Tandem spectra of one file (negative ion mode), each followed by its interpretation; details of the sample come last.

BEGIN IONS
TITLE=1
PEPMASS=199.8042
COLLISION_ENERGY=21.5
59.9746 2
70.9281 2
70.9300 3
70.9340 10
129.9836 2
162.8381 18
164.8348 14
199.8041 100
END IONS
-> Likely inorganic or metal-containing ion. (p = 0.80). tR 1940 s.

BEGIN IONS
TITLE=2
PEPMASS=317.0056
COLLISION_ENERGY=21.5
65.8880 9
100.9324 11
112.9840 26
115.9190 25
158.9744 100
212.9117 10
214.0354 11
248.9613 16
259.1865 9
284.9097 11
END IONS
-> Likely inorganic or metal-containing ion. (p = 0.80). tR 1940 s.

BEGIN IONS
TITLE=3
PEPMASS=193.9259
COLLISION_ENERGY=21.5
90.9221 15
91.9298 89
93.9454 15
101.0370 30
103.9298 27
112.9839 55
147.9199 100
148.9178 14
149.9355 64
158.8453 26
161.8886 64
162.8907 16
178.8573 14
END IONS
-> Likely inorganic or metal-containing ion. (p = 0.80) The spectrum may be mixed. tR 1940 s.

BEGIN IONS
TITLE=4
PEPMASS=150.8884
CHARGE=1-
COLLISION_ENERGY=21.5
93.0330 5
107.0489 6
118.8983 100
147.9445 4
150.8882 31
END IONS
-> Likely inorganic or metal-containing ion. A better scan would help confirm this. (p = 0.78). tR 1940 s.

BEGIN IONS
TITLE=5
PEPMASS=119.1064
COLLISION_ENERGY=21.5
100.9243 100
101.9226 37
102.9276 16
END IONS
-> Likely inorganic or metal-containing ion. A better scan would help confirm this. (p = 0.78) The spectrum may be mixed. tR 1941 s.

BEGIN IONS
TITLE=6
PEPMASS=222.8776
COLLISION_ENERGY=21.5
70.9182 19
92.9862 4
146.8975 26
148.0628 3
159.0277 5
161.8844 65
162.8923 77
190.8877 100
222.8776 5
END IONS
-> Likely inorganic or metal-containing ion. (p = 0.80). tR 1941 s.

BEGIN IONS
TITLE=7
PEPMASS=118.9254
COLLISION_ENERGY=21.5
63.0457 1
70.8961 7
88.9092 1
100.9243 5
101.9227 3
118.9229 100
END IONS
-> Likely inorganic or metal-containing ion. (p = 0.65). tR 1942 s.

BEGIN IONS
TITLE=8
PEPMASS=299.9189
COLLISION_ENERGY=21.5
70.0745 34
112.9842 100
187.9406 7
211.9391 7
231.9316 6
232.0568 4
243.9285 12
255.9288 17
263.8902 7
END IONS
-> Likely inorganic or metal-containing ion. (p = 0.80). tR 1942 s.

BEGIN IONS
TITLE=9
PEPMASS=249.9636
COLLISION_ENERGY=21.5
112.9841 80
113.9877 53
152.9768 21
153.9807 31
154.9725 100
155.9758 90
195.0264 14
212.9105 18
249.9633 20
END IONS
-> Likely inorganic or metal-containing ion. (p = 0.80) The spectrum may be mixed. tR 1942 s.

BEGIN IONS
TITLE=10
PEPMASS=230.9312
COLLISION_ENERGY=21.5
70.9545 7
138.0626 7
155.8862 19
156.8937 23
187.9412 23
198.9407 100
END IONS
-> Likely inorganic or metal-containing ion. (p = 0.80). tR 1942 s.

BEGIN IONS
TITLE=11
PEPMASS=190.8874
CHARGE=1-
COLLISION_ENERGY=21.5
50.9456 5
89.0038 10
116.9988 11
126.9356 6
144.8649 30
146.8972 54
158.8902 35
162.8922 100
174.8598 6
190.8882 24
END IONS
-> Likely inorganic or metal-containing ion. (p = 0.80) The spectrum may be mixed. tR 1942 s.

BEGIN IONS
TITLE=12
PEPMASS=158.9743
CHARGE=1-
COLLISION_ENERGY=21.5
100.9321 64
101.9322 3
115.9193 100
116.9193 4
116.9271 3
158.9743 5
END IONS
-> Likely inorganic or metal-containing ion. (p = 0.80). tR 1943 s.

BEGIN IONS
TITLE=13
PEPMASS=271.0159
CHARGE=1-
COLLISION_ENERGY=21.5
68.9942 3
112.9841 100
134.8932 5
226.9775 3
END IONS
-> Likely inorganic or metal-containing ion. (p = 0.80). tR 1943 s.

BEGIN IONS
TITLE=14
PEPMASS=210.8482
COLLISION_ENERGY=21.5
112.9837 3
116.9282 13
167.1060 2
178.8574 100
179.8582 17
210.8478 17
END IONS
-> Likely inorganic or metal-containing ion. (p = 0.80). tR 1943 s.

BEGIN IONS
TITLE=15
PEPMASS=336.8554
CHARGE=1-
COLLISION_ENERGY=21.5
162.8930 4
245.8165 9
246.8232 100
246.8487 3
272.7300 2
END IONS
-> Likely inorganic or metal-containing ion. (p = 0.80). tR 1943 s.

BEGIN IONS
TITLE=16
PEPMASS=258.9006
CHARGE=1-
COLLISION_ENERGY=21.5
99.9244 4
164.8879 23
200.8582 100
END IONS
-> Likely inorganic or metal-containing ion. A better scan would help confirm this. (p = 0.78). tR 1943 s.

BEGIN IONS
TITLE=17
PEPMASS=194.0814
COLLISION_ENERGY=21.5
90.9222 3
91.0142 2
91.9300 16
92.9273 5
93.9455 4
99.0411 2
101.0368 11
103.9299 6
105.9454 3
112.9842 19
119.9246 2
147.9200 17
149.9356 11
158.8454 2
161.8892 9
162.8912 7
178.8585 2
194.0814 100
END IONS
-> Likely inorganic or metal-containing ion. (p = 0.80) The spectrum may be mixed. tR 1943 s.

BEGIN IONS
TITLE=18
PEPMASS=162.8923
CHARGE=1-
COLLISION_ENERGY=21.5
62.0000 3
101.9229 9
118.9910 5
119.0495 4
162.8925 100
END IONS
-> Likely inorganic or metal-containing ion. A better scan would help confirm this. (p = 0.78). tR 1944 s.

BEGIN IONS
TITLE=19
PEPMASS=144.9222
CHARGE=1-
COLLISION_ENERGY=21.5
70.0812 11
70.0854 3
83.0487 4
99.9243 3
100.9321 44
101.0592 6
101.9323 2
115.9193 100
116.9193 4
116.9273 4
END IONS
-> Likely inorganic or metal-containing ion. (p = 0.80). tR 1944 s.

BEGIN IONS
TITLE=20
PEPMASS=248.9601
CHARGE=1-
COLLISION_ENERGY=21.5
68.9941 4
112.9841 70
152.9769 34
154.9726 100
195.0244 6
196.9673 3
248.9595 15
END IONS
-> Likely inorganic or metal-containing ion. (p = 0.80). tR 1944 s.

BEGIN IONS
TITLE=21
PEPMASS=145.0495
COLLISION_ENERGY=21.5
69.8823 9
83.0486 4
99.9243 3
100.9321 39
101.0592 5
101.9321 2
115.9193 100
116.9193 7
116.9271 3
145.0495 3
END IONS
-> Likely inorganic or metal-containing ion. (p = 0.80) The spectrum may be mixed. tR 1945 s.

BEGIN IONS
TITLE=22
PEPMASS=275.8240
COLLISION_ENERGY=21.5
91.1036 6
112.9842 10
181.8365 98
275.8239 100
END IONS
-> Likely inorganic or metal-containing ion. A better scan would help confirm this. (p = 0.78). tR 1945 s.

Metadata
Organism or sample type: Solanum lycopersicum
MS platform: Thermo Q Exactive Plus Orbitrap
Extract: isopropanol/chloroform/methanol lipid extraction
Treatment: hypoxia (48 h waterlogging)
Strain: Moneymaker
Material: roots
Method: C30 reversed phase, negative mode
Sample: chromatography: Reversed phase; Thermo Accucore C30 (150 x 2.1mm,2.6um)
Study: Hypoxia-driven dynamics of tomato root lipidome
